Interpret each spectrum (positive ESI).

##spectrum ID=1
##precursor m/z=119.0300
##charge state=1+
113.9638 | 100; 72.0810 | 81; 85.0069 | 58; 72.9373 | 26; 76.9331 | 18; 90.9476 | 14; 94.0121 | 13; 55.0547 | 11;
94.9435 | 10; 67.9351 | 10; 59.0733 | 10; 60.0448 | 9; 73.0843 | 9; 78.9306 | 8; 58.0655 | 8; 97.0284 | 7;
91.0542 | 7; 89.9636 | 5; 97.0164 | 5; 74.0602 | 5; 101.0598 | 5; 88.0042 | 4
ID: Unknown. Eluted at 7.9 min.

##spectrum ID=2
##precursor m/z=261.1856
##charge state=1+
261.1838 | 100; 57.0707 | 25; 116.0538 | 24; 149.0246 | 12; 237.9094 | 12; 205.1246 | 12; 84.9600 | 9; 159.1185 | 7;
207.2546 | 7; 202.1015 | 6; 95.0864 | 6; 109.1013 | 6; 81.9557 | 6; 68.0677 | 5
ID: Ion formula probably C17H25O2+. A better scan would help confirm this. Eluted at 8.7 min.

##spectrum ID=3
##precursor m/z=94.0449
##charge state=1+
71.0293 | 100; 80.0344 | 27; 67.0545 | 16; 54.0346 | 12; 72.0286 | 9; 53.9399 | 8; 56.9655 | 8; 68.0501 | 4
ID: Not annotated. Eluted at 8.8 min.

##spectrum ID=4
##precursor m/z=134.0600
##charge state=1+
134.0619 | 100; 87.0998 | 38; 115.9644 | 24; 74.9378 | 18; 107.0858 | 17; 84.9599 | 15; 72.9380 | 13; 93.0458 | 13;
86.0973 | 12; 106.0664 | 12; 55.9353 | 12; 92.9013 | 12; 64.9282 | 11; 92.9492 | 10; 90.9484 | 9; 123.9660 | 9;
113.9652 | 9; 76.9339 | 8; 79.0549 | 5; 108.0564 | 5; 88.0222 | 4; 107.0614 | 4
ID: Neutral losses: CO to 106.0664. By mass alone: 79.0549 C6H7+. Eluted at 8.2 min.

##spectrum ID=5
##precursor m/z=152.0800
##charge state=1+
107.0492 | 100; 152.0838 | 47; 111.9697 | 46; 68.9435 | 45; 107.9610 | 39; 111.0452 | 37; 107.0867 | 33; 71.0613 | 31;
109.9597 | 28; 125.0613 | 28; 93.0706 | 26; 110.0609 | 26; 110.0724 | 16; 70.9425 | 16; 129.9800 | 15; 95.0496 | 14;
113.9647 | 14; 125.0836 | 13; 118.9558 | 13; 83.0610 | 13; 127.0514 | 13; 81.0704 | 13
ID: By mass alone: 83.0610 C4H7N2+, 71.0613 C3H7N2+. Eluted at 8.4 min.

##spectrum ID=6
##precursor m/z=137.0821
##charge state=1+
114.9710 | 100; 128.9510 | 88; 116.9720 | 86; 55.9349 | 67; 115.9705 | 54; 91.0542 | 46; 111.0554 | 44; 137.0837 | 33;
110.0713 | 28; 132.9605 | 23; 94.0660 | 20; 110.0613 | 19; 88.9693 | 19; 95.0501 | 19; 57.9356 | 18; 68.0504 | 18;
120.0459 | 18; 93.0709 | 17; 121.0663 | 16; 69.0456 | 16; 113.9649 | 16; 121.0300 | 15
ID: Ion formula probably C6H9N4+. This spectrum alone may not be enough to confirm it. Some main peaks are unassigned, so the spectrum may be mixed. Eluted at 8.4 min.

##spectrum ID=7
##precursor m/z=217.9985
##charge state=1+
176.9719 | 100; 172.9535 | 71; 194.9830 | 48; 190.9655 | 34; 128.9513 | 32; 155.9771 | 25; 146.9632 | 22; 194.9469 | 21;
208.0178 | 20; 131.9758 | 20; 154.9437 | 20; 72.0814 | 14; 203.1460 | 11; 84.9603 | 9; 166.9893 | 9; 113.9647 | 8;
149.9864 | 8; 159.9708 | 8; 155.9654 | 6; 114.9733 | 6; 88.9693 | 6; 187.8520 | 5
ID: Likely inorganic or metal-containing ion. Eluted at 8.1 min.

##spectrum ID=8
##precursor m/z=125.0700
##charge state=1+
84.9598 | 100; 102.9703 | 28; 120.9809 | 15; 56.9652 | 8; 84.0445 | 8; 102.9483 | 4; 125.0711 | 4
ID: Ion formula probably C6H9N2O+. Some main peaks are unassigned, so the spectrum may be mixed. Eluted at 8.2 min.

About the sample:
Organism or sample type: Mus musculus
Mass spectrometer: Q Exactive
Study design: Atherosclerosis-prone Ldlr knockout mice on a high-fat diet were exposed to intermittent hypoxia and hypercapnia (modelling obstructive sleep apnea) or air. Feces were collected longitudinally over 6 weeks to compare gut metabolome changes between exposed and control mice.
Time: age 15.5 weeks
Medium: high-fat diet
Health: healthy
Genotype: Ldlr knockout
Treatment: air (control)
Method: RPLC positive mode Q Exactive
Material: feces
Data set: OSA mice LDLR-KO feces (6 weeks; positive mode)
